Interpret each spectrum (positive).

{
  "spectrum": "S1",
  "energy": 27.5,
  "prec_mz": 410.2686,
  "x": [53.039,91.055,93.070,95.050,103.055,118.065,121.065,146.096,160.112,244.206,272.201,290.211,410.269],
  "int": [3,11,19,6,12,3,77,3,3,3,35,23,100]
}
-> Best ion formula, uncertain: C26H36NO3+.
Annotated peaks: 91.055: C7H7+; 93.070: C7H9+; 95.050: C6H7O+; 103.055: C8H7+; 121.065: C8H9O+; 160.112: C11H14N+; 244.206: C17H26N+; 410.269: precursor

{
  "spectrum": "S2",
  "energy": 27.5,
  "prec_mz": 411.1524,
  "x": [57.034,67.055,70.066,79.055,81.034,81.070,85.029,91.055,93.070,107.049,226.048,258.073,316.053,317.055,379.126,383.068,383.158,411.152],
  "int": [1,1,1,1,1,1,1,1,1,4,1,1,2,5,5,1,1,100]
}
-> Precursor loses CO to 383.158. Small ions: 107.049 C7H7O+, 93.070 C7H9+, 91.055 C7H7+, 85.029 C4H5O2+, 81.070 C6H9+, 81.034 C5H5O+, 79.055 C6H7+, 70.066 C4H8N+, 57.034 C3H5O+. Often a marker: 91.055 (benzyl or tropylium), 70.066 (proline immonium); isomers are possible. No formula scored well. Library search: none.

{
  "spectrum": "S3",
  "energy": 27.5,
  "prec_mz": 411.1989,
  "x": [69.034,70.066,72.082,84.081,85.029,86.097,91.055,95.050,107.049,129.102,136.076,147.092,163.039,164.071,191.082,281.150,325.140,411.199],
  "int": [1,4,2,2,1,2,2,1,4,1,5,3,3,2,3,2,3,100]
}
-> Small ions: 147.092 C9H11N2+, 136.076 C8H10NO+, 129.102 C6H13N2O+, 107.049 C7H7O+, 95.050 C6H7O+, 91.055 C7H7+, 86.097 C5H12N+, 85.029 C4H5O2+, 84.081 C5H10N+, 69.034 C4H5O+. Often a marker: 136.076 (tyrosine immonium), 91.055 (benzyl or tropylium), 86.097 (leucine or isoleucine immonium); isomers are possible. No formula scored well. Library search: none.

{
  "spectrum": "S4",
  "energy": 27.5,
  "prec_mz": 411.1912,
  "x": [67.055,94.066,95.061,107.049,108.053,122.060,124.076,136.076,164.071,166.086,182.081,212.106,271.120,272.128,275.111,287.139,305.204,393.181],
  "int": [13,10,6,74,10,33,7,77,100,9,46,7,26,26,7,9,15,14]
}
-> Likely formula C23H26N2O5 ([M+H]+, ion C23H27N2O5+).
Annotated peaks: 67.055: C5H7+; 94.066: C6H8N+; 95.061: C5H7N2+; 107.049: C7H7O+; 122.060: C7H8NO+; 124.076: C7H10NO+; 136.076: C8H10NO+; 164.071: C9H10NO2+; 166.086: C9H12NO2+; 182.081: C9H12NO3+; 287.139: C16H19N2O3+; 393.181: C23H25N2O4+

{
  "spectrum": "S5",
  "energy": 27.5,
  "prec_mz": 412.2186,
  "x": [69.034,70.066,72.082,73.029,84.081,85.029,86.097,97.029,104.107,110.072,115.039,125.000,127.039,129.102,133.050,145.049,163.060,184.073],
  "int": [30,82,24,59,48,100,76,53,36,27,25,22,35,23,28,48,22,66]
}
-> Small ions: 163.060 C6H11O5+, 133.050 C5H9O4+, 129.102 C6H13N2O+, 127.039 C6H7O3+, 115.039 C5H7O3+, 110.072 C5H8N3+, 104.107 C5H14NO+, 97.029 C5H5O2+, 86.097 C5H12N+, 85.029 C4H5O2+, 84.081 C5H10N+. Often a marker: 163.060 (hexose oxonium), 110.072 (histidine immonium), 104.107 (choline); isomers are possible. No formula scored well. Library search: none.

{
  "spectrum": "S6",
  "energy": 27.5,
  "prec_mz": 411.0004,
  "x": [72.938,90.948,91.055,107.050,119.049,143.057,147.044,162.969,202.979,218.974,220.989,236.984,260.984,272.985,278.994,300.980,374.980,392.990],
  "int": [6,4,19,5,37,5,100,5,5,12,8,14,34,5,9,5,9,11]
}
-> Small ions: 91.055 C7H7+. Often a marker: 91.055 (benzyl or tropylium); isomers are possible. Ranked ion formulas (unconfirmed): C10H12N4O10PS+, score 0.18. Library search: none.

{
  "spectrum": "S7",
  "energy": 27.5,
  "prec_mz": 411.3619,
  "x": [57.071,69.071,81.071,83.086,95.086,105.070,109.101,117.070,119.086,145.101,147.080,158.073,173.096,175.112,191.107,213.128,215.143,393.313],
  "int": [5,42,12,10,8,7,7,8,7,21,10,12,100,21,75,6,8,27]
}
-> Best ion formula, uncertain: C29H47O+.
Annotated peaks: 57.071: C4H9+; 69.071: C5H9+; 81.071: C6H9+; 83.086: C6H11+; 95.086: C7H11+; 105.070: C8H9+; 109.101: C8H13+; 117.070: C9H9+; 119.086: C9H11+; 145.101: C11H13+; 147.080: C10H11O+; 158.073: C11H10O+•; 173.096: C12H13O+; 175.112: C12H15O+; 213.128: C15H17O+; 215.143: C15H19O+

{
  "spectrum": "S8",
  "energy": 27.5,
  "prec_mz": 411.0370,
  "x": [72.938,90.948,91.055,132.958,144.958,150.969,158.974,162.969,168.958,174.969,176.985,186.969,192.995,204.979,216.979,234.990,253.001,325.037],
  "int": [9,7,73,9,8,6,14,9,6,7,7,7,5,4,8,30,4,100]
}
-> Precursor loses C3H2O3 to 325.037. Ranked ion formulas (unconfirmed): C15H18NaO8P2+, score 0.72. Top candidate: [M+Na]+ of C15H18O8P2. Assuming C15H18NaO8P2+: fragments: 325.037 C12H16NaO5P2+, 234.990 C5H10NaO5P2+, 216.979 C5H8NaO4P2+, 204.979 C4H8NaO4P2+, 186.969 C4H6NaO3P2+, 176.985 C3H8NaO3P2+, 174.969 C3H6NaO3P2+, 162.969 C2H6NaO3P2+, 150.969 CH6NaO3P2+, 91.055 C7H7+. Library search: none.

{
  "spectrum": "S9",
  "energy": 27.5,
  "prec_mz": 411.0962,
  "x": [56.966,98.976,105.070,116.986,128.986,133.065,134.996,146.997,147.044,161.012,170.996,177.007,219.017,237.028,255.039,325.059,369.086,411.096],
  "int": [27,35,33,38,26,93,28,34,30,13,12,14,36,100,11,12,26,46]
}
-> Precursor loses C2H2O to 369.086. Small ions: 105.070 C8H9+. No formula scored well. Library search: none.

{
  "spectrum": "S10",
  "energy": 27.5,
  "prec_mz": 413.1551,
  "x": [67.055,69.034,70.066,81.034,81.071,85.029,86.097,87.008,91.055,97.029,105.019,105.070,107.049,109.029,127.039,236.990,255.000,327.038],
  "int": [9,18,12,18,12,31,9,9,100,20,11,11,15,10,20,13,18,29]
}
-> Small ions: 127.039 C6H7O3+, 109.029 C6H5O2+, 107.049 C7H7O+, 105.070 C8H9+, 105.019 C3H5O4+, 97.029 C5H5O2+, 91.055 C7H7+, 87.008 C3H3O3+, 86.097 C5H12N+, 85.029 C4H5O2+, 81.071 C6H9+, 81.034 C5H5O+. Often a marker: 91.055 (benzyl or tropylium); isomers are possible. Ranked ion formulas (unconfirmed): C18H25N2O9+, score 0.45. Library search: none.

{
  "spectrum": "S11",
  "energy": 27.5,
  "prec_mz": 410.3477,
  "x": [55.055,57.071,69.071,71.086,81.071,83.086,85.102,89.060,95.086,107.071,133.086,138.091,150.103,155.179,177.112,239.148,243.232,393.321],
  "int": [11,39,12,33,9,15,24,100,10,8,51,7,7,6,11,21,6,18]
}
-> Tentatively 2-[2-[2-[2-(2-undecoxyethoxy)ethoxy]ethoxy]ethoxy]ethanol, CCCCCCCCCCCOCCOCCOCCOCCOCCO or a related isomer (C21H44O6, [M+NH4]+).
Annotated peaks: 55.055: C4H7+; 57.071: C4H9+; 69.071: C5H9+; 71.086: C5H11+; 81.071: C6H9+; 83.086: C6H11+; 85.102: C6H13+; 95.086: C7H11+; 107.071: C4H11O3+; 155.179: C11H23+; 393.321: C21H45O6+
Structure candidates for C21H44O6 [M+NH4]+, most likely first: 2-[2-[2-[2-(2-undecoxyethoxy)ethoxy]ethoxy]ethoxy]ethanol, CCCCCCCCCCCOCCOCCOCCOCCOCCO 55%; CC(C)CCCCCCCCOCCOCCOCCOCCOCCO 6%; CCCCCCCC(C)CCOCCOCCOCCOCCOCCO 5%; CCC(C)CCCCCCCOCCOCCOCCOCCOCCO 5%; something else 29%

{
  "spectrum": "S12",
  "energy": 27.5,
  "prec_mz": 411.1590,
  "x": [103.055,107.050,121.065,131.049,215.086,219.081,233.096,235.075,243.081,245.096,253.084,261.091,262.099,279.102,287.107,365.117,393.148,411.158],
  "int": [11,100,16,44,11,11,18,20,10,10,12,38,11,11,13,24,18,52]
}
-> Best ion formula, uncertain: C27H23O4+.
Annotated peaks: 103.055: C8H7+; 107.050: C7H7O+; 121.065: C8H9O+; 131.049: C9H7O+; 215.086: C17H11+; 219.081: C16H11O+; 233.096: C17H13O+; 235.075: C16H11O2+; 243.081: C18H11O+; 245.096: C18H13O+; 261.091: C18H13O2+; 262.099: C18H14O2+•; 279.102: C18H15O3+; 287.107: C20H15O2+; 411.158: precursor
Structure candidates for C27H22O4 [M+H]+, most likely first: COc1ccc2c(Oc3ccc(C=CCC(=O)O)cc3)c(-c3ccccc3)ccc2c1 19%; COc1ccc(-c2ccc3ccccc3c2Oc2ccc(C=CCC(=O)O)cc2)cc1 6%; COc1ccc2c(Oc3ccc(C=CC(=O)O)cc3)c(-c3ccccc3)c(C)cc2c1 4%; something else 71%

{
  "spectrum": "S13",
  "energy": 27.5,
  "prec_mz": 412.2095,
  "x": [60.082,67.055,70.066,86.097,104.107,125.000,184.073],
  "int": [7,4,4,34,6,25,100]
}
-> Tentatively the lipid LPC 9:1;O (C17H34NO8P, [M+H]+).
Annotated peaks: 60.082: C3H10N+; 86.097: C5H12N+; 104.107: C5H14NO+; 125.000: C2H6O4P+; 184.073: C5H15NO4P+

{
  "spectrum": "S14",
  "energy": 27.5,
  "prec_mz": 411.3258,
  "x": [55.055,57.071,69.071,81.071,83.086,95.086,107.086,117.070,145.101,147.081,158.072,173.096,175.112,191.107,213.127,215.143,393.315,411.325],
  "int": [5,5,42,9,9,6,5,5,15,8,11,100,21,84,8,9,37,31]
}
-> Composition C28H43O2+; not identified further. Class: Steroids and steroid derivatives.
Annotated peaks: 55.055: C4H7+; 57.071: C4H9+; 69.071: C5H9+; 81.071: C6H9+; 83.086: C6H11+; 95.086: C7H11+; 107.086: C8H11+; 117.070: C9H9+; 145.101: C11H13+; 147.081: C10H11O+; 158.072: C11H10O+•; 173.096: C12H13O+; 175.112: C12H15O+; 191.107: C12H15O2+; 213.127: C15H17O+; 215.143: C15H19O+; 411.325: precursor
Structure candidates, most likely first: Ergosterol peroxide, CC(C)C(C)C=CC(C)C1CCC2C1(C)CCC1C23C=CC2(CC(O)CCC12C)OO3 as [M+H-H2O]+ 26%; C=C(CCC(C)C1CCC2C3=C(CCC21C)C1(C)CCC(O)CC1=CC3=O)C(C)C as [M+H]+ (in silico) 12%; something else 62%

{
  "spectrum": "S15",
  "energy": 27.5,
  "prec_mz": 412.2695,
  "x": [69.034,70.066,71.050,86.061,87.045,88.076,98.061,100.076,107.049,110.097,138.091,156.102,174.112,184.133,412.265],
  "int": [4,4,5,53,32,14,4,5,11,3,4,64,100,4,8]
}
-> Best ion formula, uncertain: C22H38NO6+.
Annotated peaks: 69.034: C4H5O+; 71.050: C4H7O+; 86.061: C4H8NO+; 87.045: C4H7O2+; 88.076: C4H10NO+; 98.061: C5H8NO+; 100.076: C5H10NO+; 107.049: C7H7O+; 138.091: C8H12NO+; 156.102: C8H14NO2+; 174.112: C8H16NO3+; 184.133: C10H18NO2+

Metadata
Source given for the study: Cucurbita moschata
Mass spectrometer: Q Exactive
Study: Reference metabolome of Cucurbita moschata, several tissues, redundant spectra removed
